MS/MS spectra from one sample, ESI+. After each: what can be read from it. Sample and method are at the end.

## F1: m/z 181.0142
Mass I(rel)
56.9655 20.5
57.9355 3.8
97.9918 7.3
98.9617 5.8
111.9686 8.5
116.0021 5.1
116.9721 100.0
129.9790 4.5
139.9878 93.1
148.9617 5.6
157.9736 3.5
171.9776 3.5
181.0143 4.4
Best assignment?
Likely inorganic or metal-containing ion. Estimated probability 0.80. Observed at 14.3 min.

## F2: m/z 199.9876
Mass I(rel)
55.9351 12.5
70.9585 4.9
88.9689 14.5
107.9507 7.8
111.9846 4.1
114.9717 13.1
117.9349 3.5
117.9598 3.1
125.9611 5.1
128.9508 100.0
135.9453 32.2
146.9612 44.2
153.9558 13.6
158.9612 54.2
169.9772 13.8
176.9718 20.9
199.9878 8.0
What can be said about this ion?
Likely inorganic or metal-containing ion. Estimated probability 0.80. Observed at 14.2 min.

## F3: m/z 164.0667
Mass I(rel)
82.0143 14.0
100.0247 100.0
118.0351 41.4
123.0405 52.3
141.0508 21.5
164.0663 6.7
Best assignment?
Reads as magnesium adduct ion (MgC6H10N3O+). Estimated probability 0.56. Observed at 14.2 min.

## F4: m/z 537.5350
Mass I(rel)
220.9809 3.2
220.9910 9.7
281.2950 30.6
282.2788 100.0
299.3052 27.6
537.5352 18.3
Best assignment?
[M+H]+ of C34H68N2O2; probably N-[2-(hexadecanoylamino)ethyl]hexadecanamide, CCCCCCCCCCCCCCCC(=O)NCCNC(=O)CCCCCCCCCCCCCCC or a near isomer. Class: Fatty Acyls. Estimated probability 0.72. Observed at 14.2 min.
Fragment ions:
  m/z 281.2950 C18H37N2+
  m/z 282.2788 C18H36NO+
  m/z 537.5352 precursor
Candidates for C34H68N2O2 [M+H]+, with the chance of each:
  N-[2-(hexadecanoylamino)ethyl]hexadecanamide, CCCCCCCCCCCCCCCC(=O)NCCNC(=O)CCCCCCCCCCCCCCC 0.72
  2-hexyl-N-[2-(2-hexyldecanoylamino)ethyl]decanamide, CCCCCCCCC(CCCCCC)C(=O)NCCNC(=O)C(CCCCCC)CCCCCCCC 0.04
  other 0.24

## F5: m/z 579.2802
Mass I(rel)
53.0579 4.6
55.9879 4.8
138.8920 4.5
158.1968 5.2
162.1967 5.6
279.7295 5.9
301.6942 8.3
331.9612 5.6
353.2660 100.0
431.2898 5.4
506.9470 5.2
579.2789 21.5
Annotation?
Tentatively the lipid SQMG 16:0 (C25H48O11S, [M+Na]+). A better scan would help confirm this. Estimated probability 0.69. Observed at 14.3 min.
Fragment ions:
  m/z 353.2660 C19H38NaO4+
  m/z 579.2789 precursor

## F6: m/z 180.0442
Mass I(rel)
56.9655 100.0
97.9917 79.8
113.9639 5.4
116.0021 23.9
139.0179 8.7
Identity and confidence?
Reads as calcium adduct ion (CaC6H10N3O+). Estimated probability 0.94. Observed at 14.2 min.

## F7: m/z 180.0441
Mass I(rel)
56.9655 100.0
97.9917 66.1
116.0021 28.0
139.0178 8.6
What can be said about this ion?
Reads as calcium adduct ion (CaC6H10N3O+). Estimated probability 0.94. Observed at 14.3 min.

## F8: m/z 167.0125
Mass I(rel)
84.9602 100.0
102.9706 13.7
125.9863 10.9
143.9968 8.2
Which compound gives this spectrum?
Reads as calcium adduct ion (CaC5H7N2O2+). Estimated probability 0.89. Observed at 14.3 min.

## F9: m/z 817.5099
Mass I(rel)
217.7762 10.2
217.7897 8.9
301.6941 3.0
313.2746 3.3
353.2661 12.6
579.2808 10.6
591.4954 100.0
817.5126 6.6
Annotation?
Tentatively the lipid SQDG 32:0 (C41H78O12S, [M+Na]+). Estimated probability 0.67. Observed at 14.2 min.
Fragment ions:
  m/z 353.2661 C19H38NaO4+
  m/z 579.2808 C25H48NaO11S+
  m/z 817.5126 precursor

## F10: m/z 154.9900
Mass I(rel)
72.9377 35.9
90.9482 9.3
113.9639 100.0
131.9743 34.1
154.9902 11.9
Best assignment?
Likely inorganic or metal-containing ion. Estimated probability 0.80. Observed at 14.3 min.

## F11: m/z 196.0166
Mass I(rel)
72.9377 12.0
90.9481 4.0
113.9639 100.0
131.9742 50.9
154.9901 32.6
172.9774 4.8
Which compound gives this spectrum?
Likely inorganic or metal-containing ion. Estimated probability 0.80. Observed at 14.3 min.

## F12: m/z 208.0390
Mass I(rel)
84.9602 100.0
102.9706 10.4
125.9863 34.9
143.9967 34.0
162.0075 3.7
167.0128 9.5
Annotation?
Reads as calcium adduct ion (CaC7H10N3O2+). Estimated probability 0.80. Observed at 14.3 min.

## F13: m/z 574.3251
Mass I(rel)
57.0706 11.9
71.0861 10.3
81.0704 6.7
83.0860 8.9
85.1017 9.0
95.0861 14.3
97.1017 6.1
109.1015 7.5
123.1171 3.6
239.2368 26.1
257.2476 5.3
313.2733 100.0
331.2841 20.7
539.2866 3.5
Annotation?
Tentatively the lipid SQMG 16:0 (C25H48O11S, [M+NH4]+). Estimated probability 0.58. Observed at 14.2 min.
Fragment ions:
  m/z 57.0706 C4H9+
  m/z 71.0861 C5H11+
  m/z 81.0704 C6H9+
  m/z 83.0860 C6H11+
  m/z 85.1017 C6H13+
  m/z 95.0861 C7H11+
  m/z 97.1017 C7H13+
  m/z 109.1015 C8H13+
  m/z 239.2368 C16H31O+
  m/z 257.2476 C16H33O2+
  m/z 313.2733 C19H37O3+
  m/z 331.2841 C19H39O4+

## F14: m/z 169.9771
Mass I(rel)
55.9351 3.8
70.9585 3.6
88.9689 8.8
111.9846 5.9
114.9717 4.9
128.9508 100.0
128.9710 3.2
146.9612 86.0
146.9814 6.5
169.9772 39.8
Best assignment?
Likely inorganic or metal-containing ion. Estimated probability 0.80. Observed at 14.3 min.

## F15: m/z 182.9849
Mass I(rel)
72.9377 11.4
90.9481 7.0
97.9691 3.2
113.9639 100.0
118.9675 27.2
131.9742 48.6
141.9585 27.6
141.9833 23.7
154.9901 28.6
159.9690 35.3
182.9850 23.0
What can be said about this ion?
Likely inorganic or metal-containing ion. Estimated probability 0.80. Observed at 14.3 min.

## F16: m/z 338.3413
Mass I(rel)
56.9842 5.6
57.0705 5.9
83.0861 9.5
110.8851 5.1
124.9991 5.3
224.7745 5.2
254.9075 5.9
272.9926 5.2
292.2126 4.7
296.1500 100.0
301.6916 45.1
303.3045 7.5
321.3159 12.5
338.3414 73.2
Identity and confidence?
Tentative composition C22H44NO+. Observed at 14.2 min.

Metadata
Species named by the depositors: Synechococcus and Environmental
Instrument: Q-Exactive HF
Preparation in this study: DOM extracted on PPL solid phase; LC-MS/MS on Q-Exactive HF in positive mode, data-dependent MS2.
Method: Q-Exactive HF, positive mode, MS2
Study: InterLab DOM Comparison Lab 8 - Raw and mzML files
